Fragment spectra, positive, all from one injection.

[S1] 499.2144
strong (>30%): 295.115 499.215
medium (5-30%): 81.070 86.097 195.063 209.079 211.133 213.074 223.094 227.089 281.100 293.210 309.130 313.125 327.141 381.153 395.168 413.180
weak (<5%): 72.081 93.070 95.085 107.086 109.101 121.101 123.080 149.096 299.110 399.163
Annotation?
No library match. No confident formula. By mass alone: 121.101 C9H13+, 109.101 C8H13+, 107.086 C8H11+, 95.085 C7H11+, 93.070 C7H9+, 86.097 C5H12N+, 81.070 C6H9+, 72.081 C4H10N+. Elutes at 203 s.

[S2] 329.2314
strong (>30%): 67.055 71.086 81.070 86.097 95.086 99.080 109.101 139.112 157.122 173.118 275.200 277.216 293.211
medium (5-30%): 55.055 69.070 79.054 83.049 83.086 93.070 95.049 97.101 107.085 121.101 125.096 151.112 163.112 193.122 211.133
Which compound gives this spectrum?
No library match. No confident formula. Precursor loses 2 H2O to 293.211, 3 H2O to 275.200. By mass alone: 121.101 C9H13+, 109.101 C8H13+, 107.085 C8H11+, 97.101 C7H13+, 95.086 C7H11+, 93.070 C7H9+, 86.097 C5H12N+, 83.086 C6H11+, 81.070 C6H9+, 79.054 C6H7+, 71.086 C5H11+, 69.070 C5H9+, 67.055 C5H7+, 55.055 C4H7+. Elutes at 196 s.

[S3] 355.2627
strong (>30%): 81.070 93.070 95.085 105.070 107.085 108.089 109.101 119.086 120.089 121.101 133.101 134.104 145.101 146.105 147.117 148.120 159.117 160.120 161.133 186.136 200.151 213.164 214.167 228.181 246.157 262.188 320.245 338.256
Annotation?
Ion formula probably C24H35O2+. May be an in-source fragment. Some main peaks are unassigned, so the spectrum may be mixed. Elutes at 206 s.

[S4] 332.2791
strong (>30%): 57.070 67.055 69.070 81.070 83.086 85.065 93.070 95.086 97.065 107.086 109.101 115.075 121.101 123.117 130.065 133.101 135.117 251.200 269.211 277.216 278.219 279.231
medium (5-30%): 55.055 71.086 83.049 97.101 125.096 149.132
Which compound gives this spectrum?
Ion formula probably C18H38NO4+. Confidence 0.80. Elutes at 208 s.
Annotated peaks: 55.055 C4H7+; 57.070 C4H9+; 67.055 C5H7+; 69.070 C5H9+; 71.086 C5H11+; 81.070 C6H9+; 83.049 C5H7O+; 83.086 C6H11+; 85.065 C5H9O+; 93.070 C7H9+; 95.086 C7H11+; 97.065 C6H9O+; 97.101 C7H13+; 107.086 C8H11+; 109.101 C8H13+; 115.075 C6H11O2+; 121.101 C9H13+; 123.117 C9H15+; 125.096 C8H13O+; 133.101 C10H13+; 135.117 C10H15+; 149.132 C11H17+; 251.200 C16H27O2+ (loss of C2H11NO2); 269.211 C16H29O3+ (loss of C2H9NO); 279.231 C18H31O2+ (loss of 2 H2O + NH3)

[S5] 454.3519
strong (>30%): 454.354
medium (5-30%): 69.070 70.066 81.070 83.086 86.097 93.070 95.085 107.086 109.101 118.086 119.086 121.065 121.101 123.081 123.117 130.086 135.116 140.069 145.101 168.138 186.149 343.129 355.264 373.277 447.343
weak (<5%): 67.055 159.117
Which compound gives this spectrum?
Ion formula probably C26H48NO5+. Confidence 0.53. Elutes at 206 s.
Annotated peaks: 67.055 C5H7+; 69.070 C5H9+; 70.066 C4H8N+; 81.070 C6H9+; 83.086 C6H11+; 86.097 C5H12N+; 93.070 C7H9+; 95.085 C7H11+; 107.086 C8H11+; 109.101 C8H13+; 118.086 C5H12NO2+; 119.086 C9H11+; 121.065 C8H9O+; 121.101 C9H13+; 123.081 C8H11O+; 123.117 C9H15+; 130.086 C6H12NO2+; 135.116 C10H15+; 145.101 C11H13+; 159.117 C12H15+; 168.138 C10H18NO+; 186.149 C10H20NO2+; 355.264 C24H35O2+ (loss of C2H13NO3); 454.354 C26H48NO5+ (precursor)

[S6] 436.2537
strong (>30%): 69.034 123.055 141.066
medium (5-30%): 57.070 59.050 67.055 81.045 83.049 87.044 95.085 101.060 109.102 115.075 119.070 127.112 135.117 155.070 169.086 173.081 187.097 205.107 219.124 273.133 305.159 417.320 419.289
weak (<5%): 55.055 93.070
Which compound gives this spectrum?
Ion formula probably C20H38NO9+. A better scan would help confirm this. Confidence 0.76. Elutes at 200 s.
Annotated peaks: 55.055 C4H7+; 57.070 C4H9+; 59.050 C3H7O+; 67.055 C5H7+; 69.034 C4H5O+; 83.049 C5H7O+; 87.044 C4H7O2+; 93.070 C7H9+; 95.085 C7H11+; 101.060 C5H9O2+; 109.102 C8H13+; 115.075 C6H11O2+; 119.070 C5H11O3+; 127.112 C8H15O+; 135.117 C10H15+; 155.070 C8H11O3+; 169.086 C9H13O3+; 173.081 C8H13O4+; 187.097 C9H15O4+; 205.107 C9H17O5+; 219.124 C10H19O5+; 273.133 C13H21O6+; 305.159 C14H25O7+

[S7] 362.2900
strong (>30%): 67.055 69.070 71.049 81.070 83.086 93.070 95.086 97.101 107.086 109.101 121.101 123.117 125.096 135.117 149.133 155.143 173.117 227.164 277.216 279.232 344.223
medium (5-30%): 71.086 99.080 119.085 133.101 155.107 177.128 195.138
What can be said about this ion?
A weak lead: FA 19:1;O3, C19H36O5, [M+NH4]+. Confidence 0.63. Elutes at 208 s.
Annotated peaks: 67.055 C5H7+; 69.070 C5H9+; 71.049 C4H7O+; 71.086 C5H11+; 81.070 C6H9+; 83.086 C6H11+; 93.070 C7H9+; 95.086 C7H11+; 97.101 C7H13+; 99.080 C6H11O+; 107.086 C8H11+; 109.101 C8H13+; 119.085 C9H11+; 121.101 C9H13+; 123.117 C9H15+; 125.096 C8H13O+; 133.101 C10H13+; 135.117 C10H15+; 149.133 C11H17+; 155.107 C9H15O2+; 155.143 C10H19O+; 173.117 C9H17O3+; 177.128 C12H17O+; 195.138 C12H19O2+; 277.216 C18H29O2+ (loss of CH11NO3); 279.232 C18H31O2+ (loss of CH9NO3)

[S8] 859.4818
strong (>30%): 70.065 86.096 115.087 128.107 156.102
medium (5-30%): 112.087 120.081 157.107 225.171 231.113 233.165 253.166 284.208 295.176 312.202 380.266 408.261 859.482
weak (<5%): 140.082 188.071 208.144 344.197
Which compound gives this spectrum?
Tentatively Malpinin A, CC=C(NC(=O)C(Cc1ccccc1)NC(=O)C(CC(C)C)NC(=O)C(CCCNC(=N)N)NC(=O)C(CC(C)C)NC(C)=O)C(=O)NC(Cc1c[nH]c2ccccc12)C(=O)O or a related isomer (C44H62N10O8, [M+H]+). Likely class: Carboxylic acids and derivatives. Confidence 0.52. Elutes at 195 s.
Annotated peaks: 70.065 C4H8N+; 86.096 C5H12N+; 112.087 C5H10N3+; 115.087 C5H11N2O+; 120.081 C8H10N+; 128.107 C7H14NO+; 140.082 C6H10N3O+; 156.102 C8H14NO2+; 188.071 C11H10NO2+; 208.144 C11H18N3O+; 225.171 C11H21N4O+; 231.113 C13H15N2O2+; 233.165 C14H21N2O+; 284.208 C13H26N5O2+; 344.197 C19H26N3O3+; 859.482 C44H63N10O8+ (precursor)
Ranked candidates for C44H62N10O8 [M+H]+: 0.39 Malpinin A, CC=C(NC(=O)C(Cc1ccccc1)NC(=O)C(CC(C)C)NC(=O)C(CCCNC(=N)N)NC(=O)C(CC(C)C)NC(C)=O)C(=O)NC(Cc1c[nH]c2ccccc12)C(=O)O; 0.61 other

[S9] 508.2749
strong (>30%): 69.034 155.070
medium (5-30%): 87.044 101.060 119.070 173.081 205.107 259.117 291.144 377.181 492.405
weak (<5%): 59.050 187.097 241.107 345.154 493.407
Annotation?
Ion formula probably C23H42NO11+. Confidence 0.61. Elutes at 204 s.
Annotated peaks: 69.034 C4H5O+; 87.044 C4H7O2+; 101.060 C5H9O2+; 119.070 C5H11O3+; 155.070 C8H11O3+; 173.081 C8H13O4+; 187.097 C9H15O4+; 205.107 C9H17O5+; 241.107 C12H17O5+; 259.117 C12H19O6+; 291.144 C13H23O7+; 377.181 C17H29O9+
Ranked candidates for C23H38O11 [M+NH4]+: 0.13 CCOC(=O)CC(C)OC(=O)CC(C)OC(=O)CC(C)OC(=O)CC(C)OC(=O)CC(C)OC (in silico); 0.87 other

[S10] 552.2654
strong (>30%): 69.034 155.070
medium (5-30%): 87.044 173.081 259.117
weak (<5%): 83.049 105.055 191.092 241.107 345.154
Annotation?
[M+NH4]+ of C24H38O13, probably CC(O)CC(=O)OC(C)CC(=O)OC(C)CC(=O)OC(C)CC(=O)OC(C)CC(=O)OC(C)CC(=O)O. Confidence 0.79. Elutes at 197 s.
Annotated peaks: 69.034 C4H5O+; 83.049 C5H7O+; 87.044 C4H7O2+; 155.070 C8H11O3+; 173.081 C8H13O4+; 191.092 C8H15O5+; 259.117 C12H19O6+
Ranked candidates for C24H38O13 [M+NH4]+: 0.79 CC(O)CC(=O)OC(C)CC(=O)OC(C)CC(=O)OC(C)CC(=O)OC(C)CC(=O)OC(C)CC(=O)O; 0.21 other

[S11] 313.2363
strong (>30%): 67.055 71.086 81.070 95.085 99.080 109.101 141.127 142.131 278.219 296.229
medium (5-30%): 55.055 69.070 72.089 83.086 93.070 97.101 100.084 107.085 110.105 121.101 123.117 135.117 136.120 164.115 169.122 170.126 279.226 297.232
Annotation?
Ion formula probably C18H33O4+. Confidence 0.70. Elutes at 202 s.
Annotated peaks: 55.055 C4H7+; 67.055 C5H7+; 69.070 C5H9+; 71.086 C5H11+; 81.070 C6H9+; 83.086 C6H11+; 93.070 C7H9+; 95.085 C7H11+; 97.101 C7H13+; 99.080 C6H11O+; 107.085 C8H11+; 109.101 C8H13+; 121.101 C9H13+; 123.117 C9H15+; 135.117 C10H15+; 141.127 C9H17O+; 169.122 C10H17O2+

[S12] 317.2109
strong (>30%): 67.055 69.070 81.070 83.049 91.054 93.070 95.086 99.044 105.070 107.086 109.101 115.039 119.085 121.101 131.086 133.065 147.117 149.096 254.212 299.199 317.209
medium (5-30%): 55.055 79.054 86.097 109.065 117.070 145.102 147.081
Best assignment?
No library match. No confident formula. Precursor loses H2O to 299.199. By mass alone: 147.117 C11H15+, 145.102 C11H13+, 131.086 C10H11+, 121.101 C9H13+, 119.085 C9H11+, 117.070 C9H9+, 115.039 C5H7O3+, 109.101 C8H13+, 109.065 C7H9O+, 107.086 C8H11+, 105.070 C8H9+, 95.086 C7H11+, 93.070 C7H9+, 91.054 C7H7+, 86.097 C5H12N+, 83.049 C5H7O+, 81.070 C6H9+, 79.054 C6H7+, 69.070 C5H9+, 67.055 C5H7+, 55.055 C4H7+. Elutes at 209 s.

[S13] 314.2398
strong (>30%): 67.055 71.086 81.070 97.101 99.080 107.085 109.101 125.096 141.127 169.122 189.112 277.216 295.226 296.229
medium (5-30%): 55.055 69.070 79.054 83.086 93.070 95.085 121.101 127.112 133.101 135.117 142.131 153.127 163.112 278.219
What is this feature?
Ion formula probably C18H33O4+. What was isolated is the M+1 isotope of that ion. Confidence 0.81. Elutes at 200 s.

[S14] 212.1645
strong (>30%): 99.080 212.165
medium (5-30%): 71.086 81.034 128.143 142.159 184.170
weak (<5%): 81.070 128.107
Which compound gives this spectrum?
Ion formula probably C12H22NO2+. Confidence 0.85. Elutes at 197 s.
Annotated peaks: 71.086 C5H11+; 81.034 C5H5O+; 99.080 C6H11O+; 128.107 C7H14NO+ (loss of C5H8O); 128.143 C8H18N+ (loss of C4H4O2); 142.159 C9H20N+ (loss of C3H2O2); 184.170 C11H22NO+ (loss of CO); 212.165 C12H22NO2+ (precursor)

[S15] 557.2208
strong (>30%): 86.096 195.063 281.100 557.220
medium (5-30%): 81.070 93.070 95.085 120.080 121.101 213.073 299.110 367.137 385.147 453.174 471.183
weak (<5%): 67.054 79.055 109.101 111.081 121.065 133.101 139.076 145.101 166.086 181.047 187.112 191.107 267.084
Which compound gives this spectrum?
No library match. No confident formula. By mass alone: 145.101 C11H13+, 133.101 C10H13+, 121.101 C9H13+, 120.080 C8H10N+, 111.081 C7H11O+, 109.101 C8H13+, 95.085 C7H11+, 93.070 C7H9+, 86.096 C5H12N+, 81.070 C6H9+, 67.054 C5H7+. Elutes at 197 s.

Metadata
Source given for the study: environmental samples
Instrument: Q Exactive
Preparation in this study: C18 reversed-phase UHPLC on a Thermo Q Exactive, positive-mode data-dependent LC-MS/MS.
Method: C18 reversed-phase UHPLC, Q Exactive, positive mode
Data set: EMP 500 Metabolomics
